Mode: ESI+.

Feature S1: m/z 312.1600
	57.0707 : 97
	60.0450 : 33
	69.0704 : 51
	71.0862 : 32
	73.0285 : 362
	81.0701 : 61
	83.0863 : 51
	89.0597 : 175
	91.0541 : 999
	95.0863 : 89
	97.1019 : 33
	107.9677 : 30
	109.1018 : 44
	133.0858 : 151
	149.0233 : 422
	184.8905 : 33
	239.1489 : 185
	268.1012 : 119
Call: No annotation. RT = 5.5 min

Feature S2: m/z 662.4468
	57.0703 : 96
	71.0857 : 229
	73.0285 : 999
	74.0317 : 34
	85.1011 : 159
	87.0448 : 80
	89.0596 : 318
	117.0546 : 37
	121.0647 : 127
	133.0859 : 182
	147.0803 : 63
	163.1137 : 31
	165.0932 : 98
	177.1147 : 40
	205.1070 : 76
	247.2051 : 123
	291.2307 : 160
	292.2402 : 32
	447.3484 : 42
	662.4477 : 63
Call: Fragment formulas: 133.0859 C6H13O3+, 89.0596 C4H9O2+, 73.0285 C3H5O2+, 71.0857 C5H11+. Ion C34H64NO11+, likely [M+NH4]+ of C34H60O11; structure open. Likely class: Benzene and substituted derivatives. (p = 0.89). RT = 5.5 min.
Structure candidates for C34H60O11 [M+NH4]+, most likely first: CCCCCCCCCc1ccc(OCCOCCOCCOCCOCCOCCOCCOCCOCCOC=O)cc1 (in silico) (0.14) | CCCCCCCCCc1ccc(OCCOCCOCCOCCOCCOCCOCCOCCOCCC(=O)O)cc1 (0.13) | CCCCCCCCCc1ccc(OCCOCCOCCOCCOCCOCCOCCOCCOCC(=O)OC)cc1 (0.05) | not listed (0.68)

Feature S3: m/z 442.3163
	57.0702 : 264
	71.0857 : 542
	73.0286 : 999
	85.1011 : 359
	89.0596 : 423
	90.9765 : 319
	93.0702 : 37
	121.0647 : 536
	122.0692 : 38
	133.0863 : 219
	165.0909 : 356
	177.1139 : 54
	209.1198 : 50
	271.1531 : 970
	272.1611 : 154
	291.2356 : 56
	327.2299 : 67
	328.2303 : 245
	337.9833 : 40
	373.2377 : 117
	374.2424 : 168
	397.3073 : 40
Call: Peaks explained: 271.1531 C14H23O5+, 121.0647 C8H9O+, 73.0286 C3H5O2+, 71.0857 C5H11+. Ion C24H44NO6+, likely [M+NH4]+ of C24H40O6; structure open. (p = 0.87). RT = 5.5 min

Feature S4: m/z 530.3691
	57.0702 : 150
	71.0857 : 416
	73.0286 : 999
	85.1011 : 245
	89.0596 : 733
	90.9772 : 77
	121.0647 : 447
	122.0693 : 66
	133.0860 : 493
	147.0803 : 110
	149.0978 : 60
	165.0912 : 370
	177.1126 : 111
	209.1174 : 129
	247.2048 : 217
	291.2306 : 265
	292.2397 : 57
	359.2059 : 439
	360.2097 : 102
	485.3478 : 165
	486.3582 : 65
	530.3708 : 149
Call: Mass differences fit CH3NO to 485.3478. Main product ions: 121.0647 C8H9O+, 73.0286 C3H5O2+. Tentatively CCCCCCCCc1ccc(OCCOCCOCCOCCOCCOCCOCC=O)cc1 or a related isomer (C28H48O8, [M+NH4]+). (p = 0.51). RT = 5.5 min

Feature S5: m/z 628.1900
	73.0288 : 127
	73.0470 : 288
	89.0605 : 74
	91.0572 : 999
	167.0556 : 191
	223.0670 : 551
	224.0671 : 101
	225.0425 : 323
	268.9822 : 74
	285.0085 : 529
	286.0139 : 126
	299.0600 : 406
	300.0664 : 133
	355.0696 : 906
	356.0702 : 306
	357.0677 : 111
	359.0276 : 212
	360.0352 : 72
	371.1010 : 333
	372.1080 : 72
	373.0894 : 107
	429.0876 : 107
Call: Reads as siloxane background ion. (p = 0.95). RT = 5.5 min

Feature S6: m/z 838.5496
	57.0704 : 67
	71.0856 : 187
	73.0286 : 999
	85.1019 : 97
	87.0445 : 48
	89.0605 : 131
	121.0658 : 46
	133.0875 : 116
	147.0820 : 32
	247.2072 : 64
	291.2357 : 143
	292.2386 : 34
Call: Fragments: 73.0286 C3H5O2+, 71.0856 C5H11+. Tentatively CCCCCCCCCc1ccc(OCCOCCOCCOCCOCCOCCOCCOCCOCCOCCOCCOCCOCC(=O)OC)cc1 or a related isomer (C42H76O15, [M+NH4]+). (p = 0.51). RT = 5.4 min.
Structure candidates for C42H76O15 [M+NH4]+, most likely first: CCCCCCCCCc1ccc(OCCOCCOCCOCCOCCOCCOCCOCCOCCOCCOCCOCCOCCC(=O)O)cc1 (0.20) | CCCCCCCCCc1ccc(OCCOCCOCCOCCOCCOCCOCCOCCOCCOCCOCCOCCOCCOC=O)cc1 (in silico) (0.13) | CCCCCCCCCc1ccc(OCCOCCOCCOCCOCCOCCOCCOCCOCCOCCOCCOCCOCC(=O)OC)cc1 (0.05) | not listed (0.62)

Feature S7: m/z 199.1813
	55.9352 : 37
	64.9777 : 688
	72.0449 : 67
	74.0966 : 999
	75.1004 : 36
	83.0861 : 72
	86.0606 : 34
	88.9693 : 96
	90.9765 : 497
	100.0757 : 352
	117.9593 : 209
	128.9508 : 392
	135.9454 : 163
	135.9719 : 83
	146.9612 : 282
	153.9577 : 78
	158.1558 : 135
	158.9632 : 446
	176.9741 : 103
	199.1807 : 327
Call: Ion formula probably C11H23N2O+. A better scan would help confirm this. Much of the strong signal is not assigned to this ion. RT = 5.5 min

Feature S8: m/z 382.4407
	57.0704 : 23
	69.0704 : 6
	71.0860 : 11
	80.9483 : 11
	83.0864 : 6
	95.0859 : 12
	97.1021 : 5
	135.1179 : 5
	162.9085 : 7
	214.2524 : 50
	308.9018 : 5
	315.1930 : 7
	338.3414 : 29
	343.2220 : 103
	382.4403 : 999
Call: Main product ions: 214.2524 C14H32N+, 97.1021 C7H13+, 83.0864 C6H11+, 71.0860 C5H11+, 69.0704 C5H9+, 57.0704 C4H9+. Ion formula probably C26H56N+. RT = 5.5 min

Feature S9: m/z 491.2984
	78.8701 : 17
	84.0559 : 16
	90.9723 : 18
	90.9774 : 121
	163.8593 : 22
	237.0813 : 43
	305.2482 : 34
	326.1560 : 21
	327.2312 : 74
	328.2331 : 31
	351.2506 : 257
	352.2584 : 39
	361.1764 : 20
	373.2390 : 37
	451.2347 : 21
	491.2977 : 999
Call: Ion C26H44NaO7+, likely [M+Na]+ of C26H44O7; structure open. This ion alone may not settle the call. (p = 0.70). RT = 5.5 min

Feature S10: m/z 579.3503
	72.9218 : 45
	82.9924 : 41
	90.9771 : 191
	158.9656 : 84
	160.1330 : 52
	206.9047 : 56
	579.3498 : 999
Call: Ion formula probably C30H52NaO9+. This ion alone may not settle the call. RT = 5.5 min

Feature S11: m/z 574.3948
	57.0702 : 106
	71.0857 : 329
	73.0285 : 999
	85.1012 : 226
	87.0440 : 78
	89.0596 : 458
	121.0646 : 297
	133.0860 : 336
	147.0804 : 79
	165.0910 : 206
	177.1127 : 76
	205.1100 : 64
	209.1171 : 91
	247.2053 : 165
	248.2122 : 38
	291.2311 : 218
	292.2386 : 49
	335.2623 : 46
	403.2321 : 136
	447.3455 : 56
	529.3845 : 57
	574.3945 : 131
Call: Assigned ions: 133.0860 C6H13O3+, 89.0596 C4H9O2+, 73.0285 C3H5O2+. Tentatively CCCCCCCCCc1ccc(OCCOCCOCCOCCOCCOCCOCCC(=O)O)cc1 or a related isomer (C30H52O9, [M+NH4]+). (p = 0.52). RT = 5.5 min.
Structure candidates for C30H52O9 [M+NH4]+, most likely first: CCCCCCCCCc1ccc(OCCOCCOCCOCCOCCOCCOCCC(=O)O)cc1 (0.21) | CCCCCCCCCc1ccc(OCCOCCOCCOCCOCCOCCOCCOC=O)cc1 (in silico) (0.05) | not listed (0.74)

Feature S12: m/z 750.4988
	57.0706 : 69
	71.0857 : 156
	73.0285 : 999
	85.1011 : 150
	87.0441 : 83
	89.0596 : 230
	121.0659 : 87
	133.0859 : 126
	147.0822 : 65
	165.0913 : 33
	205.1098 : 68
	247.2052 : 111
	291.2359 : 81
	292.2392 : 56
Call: Fragments: 89.0596 C4H9O2+, 73.0285 C3H5O2+. Ion C38H72NO13+, likely [M+NH4]+ of C38H68O13; structure open. Likely class: Phenol ethers. (p = 0.84). RT = 5.5 min.
Structure candidates for C38H68O13 [M+NH4]+, most likely first: CCCCCCCCCc1ccc(OCCOCCOCCOCCOCCOCCOCCOCCOCCOCCOCCC(=O)O)cc1 (0.13) | CCCCCCCCCc1ccc(OCCOCCOCCOCCOCCOCCOCCOCCOCCOCCOCC(=O)OC)cc1 (0.10) | CCCCCCCCCc1ccc(OCCOCCOCCOCCOCCOCCOCCOCCOCCOCCOCCOC=O)cc1 (in silico) (0.10) | not listed (0.67)

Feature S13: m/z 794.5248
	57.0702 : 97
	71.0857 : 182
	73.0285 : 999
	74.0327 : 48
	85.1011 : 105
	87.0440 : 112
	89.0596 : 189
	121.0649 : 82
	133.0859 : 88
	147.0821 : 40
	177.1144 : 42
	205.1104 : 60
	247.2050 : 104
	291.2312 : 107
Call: Assigned ions: 89.0596 C4H9O2+, 73.0285 C3H5O2+, 71.0857 C5H11+. Ion C40H76NO14+, likely [M+NH4]+ of C40H72O14; structure open. (p = 0.80). RT = 5.4 min.
Structure candidates for C40H72O14 [M+NH4]+, most likely first: CCCCCCCCCc1ccc(OCCOCCOCCOCCOCCOCCOCCOCCOCCOCCOCCOCC(=O)OC)cc1 (0.12) | CCCCCCCCCc1ccc(OCCOCCOCCOCCOCCOCCOCCOCCOCCOCCOCCOCCC(=O)O)cc1 (0.10) | CCCCCCCCCc1ccc(OCCOCCOCCOCCOCCOCCOCCOCCOCCOCCOCCOCCOC=O)cc1 (in silico) (0.06) | not listed (0.72)

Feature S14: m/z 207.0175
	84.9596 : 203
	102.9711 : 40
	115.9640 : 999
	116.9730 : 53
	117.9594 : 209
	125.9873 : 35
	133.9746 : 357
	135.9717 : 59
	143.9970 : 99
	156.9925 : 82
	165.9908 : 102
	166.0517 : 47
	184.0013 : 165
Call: Reads as inorganic or metal-containing ion. (p = 0.80). RT = 5.5 min

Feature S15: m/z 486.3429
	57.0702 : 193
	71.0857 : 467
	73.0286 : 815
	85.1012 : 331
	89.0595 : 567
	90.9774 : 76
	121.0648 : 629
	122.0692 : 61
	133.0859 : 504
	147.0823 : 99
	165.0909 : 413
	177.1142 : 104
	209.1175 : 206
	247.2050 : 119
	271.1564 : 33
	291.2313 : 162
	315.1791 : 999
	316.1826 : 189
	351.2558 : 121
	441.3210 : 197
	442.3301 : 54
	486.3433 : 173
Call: Mass differences fit CH3NO to 441.3210. Assigned ions: 315.1791 C16H27O6+, 121.0648 C8H9O+, 73.0286 C3H5O2+, 71.0857 C5H11+. Ion C26H48NO7+, likely [M+NH4]+ of C26H44O7; structure open. (p = 0.73). RT = 5.5 min.
Structure candidates for C26H44O7 [M+NH4]+, most likely first: CCCCCCCCCc1ccc(OCCOCCOCCOCCOCCC(=O)O)cc1 (0.13) | not listed (0.87)

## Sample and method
Mass spectrometer: Q Exactive
Preparation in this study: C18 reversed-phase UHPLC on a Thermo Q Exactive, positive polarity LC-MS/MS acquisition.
Sample: method: C18 RP-UHPLC, positive mode, Q Exactive; run type: pooled QC
Dataset: ONR HumanStudy
Tags: Sleep
